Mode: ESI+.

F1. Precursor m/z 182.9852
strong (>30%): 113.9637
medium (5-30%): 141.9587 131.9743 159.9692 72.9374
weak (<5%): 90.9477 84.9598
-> Likely inorganic or metal-containing ion. Observed at 137 s.

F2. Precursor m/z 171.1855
strong (>30%): 100.1121 [C6H14N+ (loss of C4H9N)]
medium (5-30%): 142.1464 126.0550 127.0390 109.1012 67.0546 [C5H7+] 72.0811 [C4H10N+ (loss of C6H13N)] 171.1857 [C10H23N2+ (precursor)] 125.0961 71.0494
-> Likely formula C10H22N2 ([M+H]+, ion C10H23N2+). Observed at 142 s.

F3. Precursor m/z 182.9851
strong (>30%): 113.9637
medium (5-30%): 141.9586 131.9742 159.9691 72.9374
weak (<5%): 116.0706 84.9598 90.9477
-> Likely inorganic or metal-containing ion. Observed at 148 s.

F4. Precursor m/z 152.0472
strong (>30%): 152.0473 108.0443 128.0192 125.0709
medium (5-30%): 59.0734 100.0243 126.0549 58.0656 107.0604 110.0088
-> Small ions: 108.0443 C6H6NO+, 58.0656 C3H8N+. No formula scored well. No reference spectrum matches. Observed at 131 s.

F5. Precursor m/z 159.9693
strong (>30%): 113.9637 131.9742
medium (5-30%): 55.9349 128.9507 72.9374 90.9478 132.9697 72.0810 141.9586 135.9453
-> Likely inorganic or metal-containing ion. Observed at 136 s.

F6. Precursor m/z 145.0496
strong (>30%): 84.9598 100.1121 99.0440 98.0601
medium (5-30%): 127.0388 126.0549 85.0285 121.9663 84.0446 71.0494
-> Mass differences fit H2O to 127.0388, CH2O2 to 99.0440, C2H4O2 to 85.0285, C2H2O3 to 71.0494. Small ions: 127.0388 C6H7O3+, 99.0440 C5H7O2+, 85.0285 C4H5O2+, 84.0446 C4H6NO+, 71.0494 C4H7O+. No formula scored well. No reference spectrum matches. Observed at 135 s.

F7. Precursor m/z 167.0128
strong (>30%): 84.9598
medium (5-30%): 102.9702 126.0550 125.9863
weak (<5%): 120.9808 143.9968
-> Reads as calcium adduct ion (CaC5H7N2O2+). Observed at 150 s.

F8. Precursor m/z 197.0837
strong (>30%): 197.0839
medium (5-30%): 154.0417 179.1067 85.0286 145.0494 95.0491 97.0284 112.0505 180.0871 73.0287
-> No formula scored well. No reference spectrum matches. Observed at 129 s.

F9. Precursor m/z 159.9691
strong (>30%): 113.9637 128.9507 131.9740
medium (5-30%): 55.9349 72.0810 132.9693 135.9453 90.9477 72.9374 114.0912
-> Likely inorganic or metal-containing ion. Observed at 150 s.

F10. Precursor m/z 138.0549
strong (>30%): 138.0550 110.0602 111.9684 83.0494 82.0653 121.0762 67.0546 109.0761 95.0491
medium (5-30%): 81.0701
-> Ion formula C7H8NO2+; adduct and structure open. Observed at 140 s.

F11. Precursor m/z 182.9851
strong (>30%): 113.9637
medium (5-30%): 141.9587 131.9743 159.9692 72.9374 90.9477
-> Likely inorganic or metal-containing ion. Observed at 127 s.

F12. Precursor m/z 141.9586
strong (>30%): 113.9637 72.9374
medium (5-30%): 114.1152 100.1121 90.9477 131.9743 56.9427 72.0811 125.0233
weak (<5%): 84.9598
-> Likely inorganic or metal-containing ion. Observed at 136 s.

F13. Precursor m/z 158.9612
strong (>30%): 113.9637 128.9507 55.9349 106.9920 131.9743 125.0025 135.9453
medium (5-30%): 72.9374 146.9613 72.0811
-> Likely inorganic or metal-containing ion. Observed at 138 s.

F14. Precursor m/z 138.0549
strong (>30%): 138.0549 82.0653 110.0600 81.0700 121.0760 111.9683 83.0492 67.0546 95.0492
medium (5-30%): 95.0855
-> Ion formula C7H8NO2+; adduct and structure open. Observed at 151 s.

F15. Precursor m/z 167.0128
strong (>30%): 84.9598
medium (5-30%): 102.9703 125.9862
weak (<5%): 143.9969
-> Likely inorganic or metal-containing ion. Observed at 129 s.

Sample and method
Source: Homo sapiens
Acquired on: Q Exactive
Material: human milk
